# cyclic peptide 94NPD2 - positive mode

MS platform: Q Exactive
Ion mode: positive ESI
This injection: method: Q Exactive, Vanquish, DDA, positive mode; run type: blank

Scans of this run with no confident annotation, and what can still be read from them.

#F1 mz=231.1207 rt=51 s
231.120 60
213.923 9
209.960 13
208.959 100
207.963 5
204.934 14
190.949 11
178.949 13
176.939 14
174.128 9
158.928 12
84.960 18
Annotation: Reads as inorganic or metal-containing ion. (p = 0.80)

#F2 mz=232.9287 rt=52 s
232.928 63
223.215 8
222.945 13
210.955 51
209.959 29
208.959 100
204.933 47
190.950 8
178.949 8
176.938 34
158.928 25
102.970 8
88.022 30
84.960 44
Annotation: Reads as inorganic or metal-containing ion. (p = 0.80)

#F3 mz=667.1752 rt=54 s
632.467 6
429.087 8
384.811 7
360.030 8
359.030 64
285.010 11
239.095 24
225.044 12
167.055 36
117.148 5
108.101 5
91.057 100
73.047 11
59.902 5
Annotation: Reads as siloxane background ion. (p = 0.95)

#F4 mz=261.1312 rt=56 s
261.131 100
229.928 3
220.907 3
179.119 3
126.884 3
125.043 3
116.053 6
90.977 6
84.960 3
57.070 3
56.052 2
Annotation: Ion formula C10H22NaO6+; adduct and structure open. Another ion of the same compound would help confirm this.

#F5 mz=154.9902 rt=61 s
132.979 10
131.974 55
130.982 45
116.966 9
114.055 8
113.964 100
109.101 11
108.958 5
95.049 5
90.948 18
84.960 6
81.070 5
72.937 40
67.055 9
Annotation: Likely iron adduct ion: FeC4H7N2O+. (p = 0.94)

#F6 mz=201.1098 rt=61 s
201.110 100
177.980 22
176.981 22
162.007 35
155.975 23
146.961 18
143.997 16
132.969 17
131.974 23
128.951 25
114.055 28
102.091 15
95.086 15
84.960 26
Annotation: No confident formula. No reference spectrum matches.

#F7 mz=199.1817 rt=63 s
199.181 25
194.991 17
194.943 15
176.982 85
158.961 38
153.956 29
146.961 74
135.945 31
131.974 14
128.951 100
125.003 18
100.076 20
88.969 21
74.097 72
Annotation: C11H23N2O+; most likely C11H22N2O as [M+H]+. No structure assigned. Much of the strong signal is not assigned to this ion.

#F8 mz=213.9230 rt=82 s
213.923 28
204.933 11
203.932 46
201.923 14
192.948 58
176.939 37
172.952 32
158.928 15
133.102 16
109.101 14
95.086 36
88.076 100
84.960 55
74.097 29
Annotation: Tentative composition C5H3Cl3NO2+. Much of the strong signal is not assigned to this ion.

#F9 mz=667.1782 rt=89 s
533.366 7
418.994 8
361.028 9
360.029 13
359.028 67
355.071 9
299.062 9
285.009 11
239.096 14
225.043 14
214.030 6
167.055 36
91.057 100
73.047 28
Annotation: Reads as siloxane background ion. (p = 0.95)

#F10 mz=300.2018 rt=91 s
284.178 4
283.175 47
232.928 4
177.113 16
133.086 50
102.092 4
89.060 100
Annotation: Tentatively Hexaethylene glycol, OCCOCCOCCOCCOCCOCCO (C12H26O7, [M+NH4]+). Class: Organooxygen compounds. (p = 0.56).
Peak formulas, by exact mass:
  89.060 C4H9O2+
  133.086 C6H13O3+
  283.175 C12H27O7+
Possible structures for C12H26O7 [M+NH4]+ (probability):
  0.56 Hexaethylene glycol, OCCOCCOCCOCCOCCOCCO
  0.44 not listed

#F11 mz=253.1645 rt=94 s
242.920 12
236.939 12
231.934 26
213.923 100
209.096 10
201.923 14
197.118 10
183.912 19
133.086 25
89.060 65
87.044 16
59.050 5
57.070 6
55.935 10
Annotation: Ion formula C11H25O6+; adduct and structure open. Another ion of the same compound would help confirm this. Much of the strong signal is not assigned to this ion.

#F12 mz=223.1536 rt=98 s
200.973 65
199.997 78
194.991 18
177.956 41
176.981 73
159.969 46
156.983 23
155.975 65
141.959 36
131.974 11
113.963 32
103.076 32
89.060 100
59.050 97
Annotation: C10H23O5+; most likely C10H22O5 as [M+H]+. No structure assigned. Much of the strong signal is not assigned to this ion.

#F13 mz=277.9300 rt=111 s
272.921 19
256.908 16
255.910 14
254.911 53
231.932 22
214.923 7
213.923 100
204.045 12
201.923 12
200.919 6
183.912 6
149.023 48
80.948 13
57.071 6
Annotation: Reads as inorganic or metal-containing ion. (p = 0.80)

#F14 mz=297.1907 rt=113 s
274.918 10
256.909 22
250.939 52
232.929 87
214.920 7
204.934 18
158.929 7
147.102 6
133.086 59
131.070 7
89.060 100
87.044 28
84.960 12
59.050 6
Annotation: C13H29O7+; most likely C13H28O7 as [M+H]+. No structure assigned. Much of the strong signal is not assigned to this ion.

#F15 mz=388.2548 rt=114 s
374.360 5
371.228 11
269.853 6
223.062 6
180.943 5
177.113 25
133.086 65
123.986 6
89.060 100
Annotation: Likely Octaethylene glycol, OCCOCCOCCOCCOCCOCCOCCOCCO (C16H34O9, [M+NH4]+). Class: Organooxygen compounds. (p = 0.88).
Peak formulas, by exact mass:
  89.060 C4H9O2+ (piece *CCOCCO)
  133.086 C6H13O3+ (piece *CCOCCOCCO)
  177.113 C8H17O4+ (piece *CCOCCOCCOCCO)
  371.228 C16H35O9+
Possible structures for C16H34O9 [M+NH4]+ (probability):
  0.88 Octaethylene glycol, OCCOCCOCCOCCOCCOCCOCCOCCO
  0.12 not listed
